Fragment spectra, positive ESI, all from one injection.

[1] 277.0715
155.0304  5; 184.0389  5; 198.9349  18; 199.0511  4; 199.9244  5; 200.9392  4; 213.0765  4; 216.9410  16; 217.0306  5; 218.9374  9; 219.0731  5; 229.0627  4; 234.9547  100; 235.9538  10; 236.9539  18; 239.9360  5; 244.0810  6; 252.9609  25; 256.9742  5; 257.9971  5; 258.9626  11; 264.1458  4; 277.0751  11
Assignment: Reads as inorganic or metal-containing ion. Confidence 0.80. Retention 1.1 min.

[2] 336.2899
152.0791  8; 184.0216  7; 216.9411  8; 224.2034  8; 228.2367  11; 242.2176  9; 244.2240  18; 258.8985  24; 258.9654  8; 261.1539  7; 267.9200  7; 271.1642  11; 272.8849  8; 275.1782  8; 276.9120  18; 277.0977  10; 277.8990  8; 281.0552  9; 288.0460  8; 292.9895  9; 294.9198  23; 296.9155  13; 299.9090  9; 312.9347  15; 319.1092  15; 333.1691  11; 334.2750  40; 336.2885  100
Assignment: Tentative composition C21H38NO2+. Retention 2.8 min.

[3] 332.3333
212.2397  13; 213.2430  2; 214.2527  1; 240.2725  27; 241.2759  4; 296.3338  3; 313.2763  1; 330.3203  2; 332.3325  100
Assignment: Tentative composition C23H42N+. Retention 6.2 min.

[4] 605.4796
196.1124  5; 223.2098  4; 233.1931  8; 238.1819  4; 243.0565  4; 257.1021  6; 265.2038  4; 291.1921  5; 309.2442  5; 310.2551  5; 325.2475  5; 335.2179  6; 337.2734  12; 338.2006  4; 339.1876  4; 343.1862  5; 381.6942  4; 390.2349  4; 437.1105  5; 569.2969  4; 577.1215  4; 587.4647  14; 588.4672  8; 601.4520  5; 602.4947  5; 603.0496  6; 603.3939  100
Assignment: Tentative composition C37H65O6+. This scan alone may not settle the call. Retention 7.7 min.

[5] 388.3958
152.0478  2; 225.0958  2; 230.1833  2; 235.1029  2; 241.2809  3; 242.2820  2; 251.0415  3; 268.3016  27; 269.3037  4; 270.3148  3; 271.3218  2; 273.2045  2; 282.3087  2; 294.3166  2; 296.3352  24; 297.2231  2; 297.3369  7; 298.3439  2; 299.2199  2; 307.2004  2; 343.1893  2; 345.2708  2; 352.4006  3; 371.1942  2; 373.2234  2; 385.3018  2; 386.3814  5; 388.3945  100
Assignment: Tentative composition C27H50N+. Retention 7.8 min.

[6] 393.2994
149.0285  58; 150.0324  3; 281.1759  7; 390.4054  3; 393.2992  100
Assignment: Tentative composition C24H41O4+. This scan alone may not settle the call. Retention 8.9 min.

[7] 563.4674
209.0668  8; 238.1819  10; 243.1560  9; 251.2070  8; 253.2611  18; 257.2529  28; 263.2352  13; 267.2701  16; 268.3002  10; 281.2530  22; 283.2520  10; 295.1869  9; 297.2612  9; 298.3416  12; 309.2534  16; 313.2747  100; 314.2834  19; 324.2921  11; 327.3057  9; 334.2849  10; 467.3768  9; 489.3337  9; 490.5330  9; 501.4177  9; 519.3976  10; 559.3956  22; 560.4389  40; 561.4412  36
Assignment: Tentative composition C35H63O5+. Retention 9.1 min.

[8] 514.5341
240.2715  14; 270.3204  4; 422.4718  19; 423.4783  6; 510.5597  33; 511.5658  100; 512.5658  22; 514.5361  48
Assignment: The ion is C36H68N+. This scan alone may not settle the call. Some main peaks are unassigned, so the spectrum may be mixed. Retention 9.4 min.

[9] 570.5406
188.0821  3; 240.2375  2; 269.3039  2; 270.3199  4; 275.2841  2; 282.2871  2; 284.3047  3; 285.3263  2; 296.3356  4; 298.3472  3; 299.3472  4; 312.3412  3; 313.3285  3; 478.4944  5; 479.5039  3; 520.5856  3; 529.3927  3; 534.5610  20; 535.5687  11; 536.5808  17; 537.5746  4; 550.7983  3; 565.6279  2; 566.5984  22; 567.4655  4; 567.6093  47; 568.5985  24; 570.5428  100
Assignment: Reads as inorganic or metal-containing ion. This scan alone may not settle the call. Confidence 0.71. Retention 9.6 min.

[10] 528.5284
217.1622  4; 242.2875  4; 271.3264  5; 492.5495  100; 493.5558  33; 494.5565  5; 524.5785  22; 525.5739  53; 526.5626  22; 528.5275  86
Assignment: Reads as inorganic or metal-containing ion. Confidence 0.80. Retention 9.8 min.

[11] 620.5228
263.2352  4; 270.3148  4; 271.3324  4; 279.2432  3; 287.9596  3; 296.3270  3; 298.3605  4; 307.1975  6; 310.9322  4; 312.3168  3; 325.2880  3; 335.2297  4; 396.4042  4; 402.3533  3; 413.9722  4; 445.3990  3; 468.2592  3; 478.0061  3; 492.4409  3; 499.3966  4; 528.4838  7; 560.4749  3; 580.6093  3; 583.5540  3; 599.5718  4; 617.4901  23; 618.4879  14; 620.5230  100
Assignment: Tentative composition C36H71NNaO5+. Another ion of the same compound would help confirm this. Retention 9.9 min.

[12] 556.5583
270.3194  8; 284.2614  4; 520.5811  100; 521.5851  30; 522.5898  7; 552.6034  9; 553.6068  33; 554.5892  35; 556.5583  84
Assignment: Reads as inorganic or metal-containing ion. Confidence 0.80. Retention 10.4 min.

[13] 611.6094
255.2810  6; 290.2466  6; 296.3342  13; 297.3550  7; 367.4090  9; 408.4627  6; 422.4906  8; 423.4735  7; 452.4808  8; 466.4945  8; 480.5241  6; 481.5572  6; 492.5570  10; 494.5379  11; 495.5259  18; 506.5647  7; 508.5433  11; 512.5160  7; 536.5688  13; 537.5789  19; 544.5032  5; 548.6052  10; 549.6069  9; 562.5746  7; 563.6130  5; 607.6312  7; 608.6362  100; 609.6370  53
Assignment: Reads as inorganic or metal-containing ion. Confidence 0.65. Retention 10.5 min.

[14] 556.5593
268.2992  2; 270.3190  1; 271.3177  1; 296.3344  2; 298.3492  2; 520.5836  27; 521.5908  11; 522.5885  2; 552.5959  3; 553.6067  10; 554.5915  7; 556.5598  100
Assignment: Reads as inorganic or metal-containing ion. Confidence 0.80. Retention 10.8 min.

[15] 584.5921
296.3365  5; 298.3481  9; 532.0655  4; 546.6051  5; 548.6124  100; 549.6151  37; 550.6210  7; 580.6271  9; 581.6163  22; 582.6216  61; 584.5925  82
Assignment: Reads as inorganic or metal-containing ion. Confidence 0.80. Retention 10.8 min.

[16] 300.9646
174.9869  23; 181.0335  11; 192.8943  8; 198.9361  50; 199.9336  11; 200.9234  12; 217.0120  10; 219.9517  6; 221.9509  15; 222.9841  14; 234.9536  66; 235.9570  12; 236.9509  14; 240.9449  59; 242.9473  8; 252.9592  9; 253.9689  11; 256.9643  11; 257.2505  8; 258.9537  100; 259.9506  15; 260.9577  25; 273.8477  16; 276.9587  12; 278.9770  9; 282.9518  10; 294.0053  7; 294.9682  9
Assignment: Reads as inorganic or metal-containing ion. Confidence 0.65. Retention 12.5 min.

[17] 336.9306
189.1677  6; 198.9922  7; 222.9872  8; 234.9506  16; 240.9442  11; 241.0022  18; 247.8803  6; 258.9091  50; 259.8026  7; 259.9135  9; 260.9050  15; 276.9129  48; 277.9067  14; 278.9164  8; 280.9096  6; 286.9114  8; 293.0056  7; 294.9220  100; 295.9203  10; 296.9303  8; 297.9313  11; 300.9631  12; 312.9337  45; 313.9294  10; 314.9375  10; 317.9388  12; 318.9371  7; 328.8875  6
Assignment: Reads as inorganic or metal-containing ion. Confidence 0.65. Retention 12.5 min.

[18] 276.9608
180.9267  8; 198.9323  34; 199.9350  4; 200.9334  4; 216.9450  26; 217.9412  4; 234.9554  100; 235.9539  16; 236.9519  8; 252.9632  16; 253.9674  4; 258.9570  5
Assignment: Reads as inorganic or metal-containing ion. Confidence 0.80. Retention 12.5 min.

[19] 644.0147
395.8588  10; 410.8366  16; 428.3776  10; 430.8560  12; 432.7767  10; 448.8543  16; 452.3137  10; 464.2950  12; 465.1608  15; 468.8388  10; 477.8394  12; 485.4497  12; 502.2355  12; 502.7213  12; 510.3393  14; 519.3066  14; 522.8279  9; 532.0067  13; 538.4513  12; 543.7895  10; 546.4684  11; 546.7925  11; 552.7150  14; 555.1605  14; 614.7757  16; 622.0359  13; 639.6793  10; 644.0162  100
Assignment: Reads as inorganic or metal-containing ion. Confidence 0.65. Retention 12.5 min.

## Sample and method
Source: Cyanobacteria
Instrument: microTOF LC
Preparation in this study: Crude extracts and 75% and 100% MeOH fractions after C8 chromatography; analysed by LC-MS on a microTOF LC instrument.
Method: microTOF LC
Material: culture extract
Setting: freshwater
Data set: Freshwater Cyanobacteria Crudes and Fractions University of Hawaii at Manoa
Tags: Freshwater Cyanobacteria
